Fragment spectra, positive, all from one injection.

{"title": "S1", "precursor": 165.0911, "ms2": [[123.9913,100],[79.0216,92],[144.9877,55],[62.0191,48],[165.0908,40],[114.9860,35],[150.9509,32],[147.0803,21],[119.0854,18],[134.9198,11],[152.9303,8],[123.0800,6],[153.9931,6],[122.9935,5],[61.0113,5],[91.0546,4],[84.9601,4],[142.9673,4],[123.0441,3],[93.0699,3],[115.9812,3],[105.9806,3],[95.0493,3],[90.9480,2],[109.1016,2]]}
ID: C10H13O2+; most likely C10H12O2 as [M+H]+. No structure assigned. Some main peaks are unassigned, so the spectrum may be mixed. RT 2.5 min.

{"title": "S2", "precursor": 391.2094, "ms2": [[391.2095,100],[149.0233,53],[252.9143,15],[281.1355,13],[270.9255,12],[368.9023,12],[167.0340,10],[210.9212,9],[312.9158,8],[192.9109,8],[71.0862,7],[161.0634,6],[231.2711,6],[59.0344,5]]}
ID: Ion formula probably C20H32NaO6+. (p = 0.80). RT 2.0 min.
Peaks: 391.2095 precursor | 281.1355 C13H22NaO5+ | 167.0340 C8H7O4+ | 149.0233 C8H5O3+ | 71.0862 C5H11+

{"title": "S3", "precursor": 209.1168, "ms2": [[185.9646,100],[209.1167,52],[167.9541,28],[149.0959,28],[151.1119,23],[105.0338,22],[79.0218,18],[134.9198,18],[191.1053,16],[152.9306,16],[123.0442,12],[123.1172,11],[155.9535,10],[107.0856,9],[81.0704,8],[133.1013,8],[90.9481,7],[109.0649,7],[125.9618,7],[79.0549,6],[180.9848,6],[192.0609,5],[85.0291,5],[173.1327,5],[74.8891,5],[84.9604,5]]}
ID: Ion formula probably C12H17O3+. This spectrum alone may not be enough to confirm it. Some main peaks are unassigned, so the spectrum may be mixed. RT 2.1 min.

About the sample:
Mass spectrometer: LTQ Orbitrap
Preparation in this study: Purified compounds analysed on an LTQ Orbitrap in positive mode.
Run type: standard
Material: purified plant natural compounds
Method: LTQ Orbitrap, positive mode
Project: MSMS-Chooser-[PF077-STDS-01]
Accession: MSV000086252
